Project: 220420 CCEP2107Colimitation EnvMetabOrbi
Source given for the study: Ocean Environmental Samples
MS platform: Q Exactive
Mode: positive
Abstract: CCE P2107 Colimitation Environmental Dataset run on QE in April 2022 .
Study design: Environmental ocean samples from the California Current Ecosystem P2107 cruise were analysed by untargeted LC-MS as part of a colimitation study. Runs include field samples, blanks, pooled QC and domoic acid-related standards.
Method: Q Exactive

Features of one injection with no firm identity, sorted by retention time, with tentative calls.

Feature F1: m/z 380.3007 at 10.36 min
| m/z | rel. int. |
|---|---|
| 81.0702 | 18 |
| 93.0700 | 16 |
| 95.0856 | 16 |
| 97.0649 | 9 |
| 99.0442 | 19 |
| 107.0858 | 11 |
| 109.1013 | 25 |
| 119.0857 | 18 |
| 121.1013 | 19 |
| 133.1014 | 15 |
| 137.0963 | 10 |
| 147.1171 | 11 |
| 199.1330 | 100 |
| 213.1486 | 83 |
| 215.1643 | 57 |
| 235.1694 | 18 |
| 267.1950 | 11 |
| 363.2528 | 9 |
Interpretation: Likely formula C19H38O6 ([M+NH4]+, ion C19H42NO6+). Estimated probability 0.73.
Fragment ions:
  81.0702 C6H9+
  93.0700 C7H9+
  95.0856 C7H11+
  97.0649 C6H9O+
  99.0442 C5H7O2+
  107.0858 C8H11+
  109.1013 C8H13+
  119.0857 C9H11+
  121.1013 C9H13+
  137.0963 C9H13O+
  147.1171 C11H15+
  199.1330 C11H19O3+
  267.1950 C16H27O3+

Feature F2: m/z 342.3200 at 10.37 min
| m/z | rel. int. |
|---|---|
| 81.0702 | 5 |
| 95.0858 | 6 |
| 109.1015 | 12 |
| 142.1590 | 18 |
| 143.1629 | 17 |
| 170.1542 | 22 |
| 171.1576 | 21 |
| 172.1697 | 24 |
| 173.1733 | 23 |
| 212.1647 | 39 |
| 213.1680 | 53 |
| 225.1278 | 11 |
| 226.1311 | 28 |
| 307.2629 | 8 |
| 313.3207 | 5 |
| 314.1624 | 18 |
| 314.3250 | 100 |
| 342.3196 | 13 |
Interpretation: Best ion formula, uncertain: C20H41N2O2+. What was isolated is the M+1 isotope of that ion.

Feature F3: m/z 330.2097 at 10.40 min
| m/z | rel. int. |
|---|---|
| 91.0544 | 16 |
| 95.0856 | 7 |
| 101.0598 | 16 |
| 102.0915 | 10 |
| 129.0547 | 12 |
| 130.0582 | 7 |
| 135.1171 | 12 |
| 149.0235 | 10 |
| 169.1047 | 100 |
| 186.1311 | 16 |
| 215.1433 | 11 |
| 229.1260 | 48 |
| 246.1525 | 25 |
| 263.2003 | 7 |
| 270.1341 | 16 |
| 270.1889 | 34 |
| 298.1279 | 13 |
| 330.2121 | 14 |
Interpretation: Likely formula C17H31NO3S ([M+H]+, ion C17H32NO3S+). Estimated probability 0.89.
Fragment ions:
  91.0544 C7H7+
  95.0856 C7H11+
  101.0598 C5H9O2+
  102.0915 C5H12NO+
  129.0547 C6H9O3+
  135.1171 C10H15+
  169.1047 C10H17S+
  186.1311 C10H20NS+
  215.1433 C15H19O+
  229.1260 C12H21O2S+
  246.1525 C12H24NO2S+ (C5H8O lost)
  263.2003 C17H27O2+ (H5NOS lost)
  270.1889 C15H28NOS+ (C2H4O2 lost)
  330.2121 C17H32NO3S+ (precursor)

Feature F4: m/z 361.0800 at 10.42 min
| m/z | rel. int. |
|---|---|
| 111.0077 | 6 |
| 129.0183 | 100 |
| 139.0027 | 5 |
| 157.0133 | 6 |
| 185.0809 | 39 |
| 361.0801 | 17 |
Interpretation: By mass alone: 157.0133 C6H5O5+, 129.0183 C5H5O4+, 111.0077 C5H3O3+. Ranked ion formulas (unconfirmed): C13H18N2O8P+ (94% of fragment height); C14H18ClN2O7+ (94% of fragment height).

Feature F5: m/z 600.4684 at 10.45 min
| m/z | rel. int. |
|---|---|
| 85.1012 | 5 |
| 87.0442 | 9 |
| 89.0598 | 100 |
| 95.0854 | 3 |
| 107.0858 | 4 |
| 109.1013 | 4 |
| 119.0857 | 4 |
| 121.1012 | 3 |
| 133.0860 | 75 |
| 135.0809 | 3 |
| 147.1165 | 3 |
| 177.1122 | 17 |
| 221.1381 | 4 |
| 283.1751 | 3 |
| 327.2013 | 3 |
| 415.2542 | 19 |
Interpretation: [M+NH4]+ of C30H62O10; probably Polidocanol, CCCCCCCCCCCCOCCOCCOCCOCCOCCOCCOCCOCCOCCO or a near isomer. Estimated probability 0.83.
Fragment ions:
  85.1012 C6H13+
  87.0442 C4H7O2+
  89.0598 C4H9O2+
  107.0858 C8H11+
  177.1122 C8H17O4+
  221.1381 C10H21O5+
  415.2542 C18H39O10+
Candidates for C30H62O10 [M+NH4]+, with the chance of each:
  0.83 Polidocanol, CCCCCCCCCCCCOCCOCCOCCOCCOCCOCCOCCOCCOCCO
  0.17 not listed

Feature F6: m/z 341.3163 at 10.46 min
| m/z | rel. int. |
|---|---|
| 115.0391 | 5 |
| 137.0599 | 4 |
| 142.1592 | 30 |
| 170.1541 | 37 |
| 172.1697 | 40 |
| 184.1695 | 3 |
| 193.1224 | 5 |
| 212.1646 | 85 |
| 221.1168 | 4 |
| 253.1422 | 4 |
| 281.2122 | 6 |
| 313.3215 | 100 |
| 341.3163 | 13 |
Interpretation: Likely formula C20H40N2O2 ([M+H]+, ion C20H41N2O2+). Estimated probability 0.80.
Fragment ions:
  137.0599 C8H9O2+
  142.1592 C9H20N+
  170.1541 C10H20NO+
  172.1697 C10H22NO+
  212.1646 C12H22NO2+
  313.3215 C19H41N2O+ (CO lost)
  341.3163 C20H41N2O2+ (precursor)

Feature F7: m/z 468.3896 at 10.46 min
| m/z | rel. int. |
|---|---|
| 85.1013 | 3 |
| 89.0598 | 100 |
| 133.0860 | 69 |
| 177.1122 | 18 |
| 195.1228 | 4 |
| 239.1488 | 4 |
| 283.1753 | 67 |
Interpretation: Likely formula C24H50O7 ([M+NH4]+, ion C24H54NO7+). Class: Organooxygen compounds. Estimated probability 0.84.
Fragment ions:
  195.1228 C8H19O5+
  239.1488 C10H23O6+
  283.1753 C12H27O7+
Candidates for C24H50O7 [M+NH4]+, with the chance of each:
  0.29 Hexaethylene glycol monododecyl ether, CCCCCCCCCCCCOCCOCCOCCOCCOCCOCCO
  0.05 CCCCCCCCCCC(C)OCCOCCOCCOCCOCCOCCO (in silico)
  0.66 not listed

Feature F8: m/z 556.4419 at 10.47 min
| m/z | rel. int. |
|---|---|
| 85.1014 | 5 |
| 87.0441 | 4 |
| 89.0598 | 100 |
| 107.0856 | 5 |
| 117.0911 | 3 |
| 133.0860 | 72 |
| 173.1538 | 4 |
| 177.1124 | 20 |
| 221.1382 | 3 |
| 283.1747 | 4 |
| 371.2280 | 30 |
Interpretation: [M+NH4]+ of C28H58O9; probably Octaethylene glycol monododecyl ether, CCCCCCCCCCCCOCCOCCOCCOCCOCCOCCOCCOCCO or a near isomer. Estimated probability 0.72.
Fragment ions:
  85.1014 C6H13+
  87.0441 C4H7O2+
  89.0598 C4H9O2+
  107.0856 C8H11+
  173.1538 C10H21O2+
  177.1124 C8H17O4+
  371.2280 C16H35O9+
Candidates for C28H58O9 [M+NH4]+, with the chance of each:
  0.72 Octaethylene glycol monododecyl ether, CCCCCCCCCCCCOCCOCCOCCOCCOCCOCCOCCOCCO
  0.28 not listed
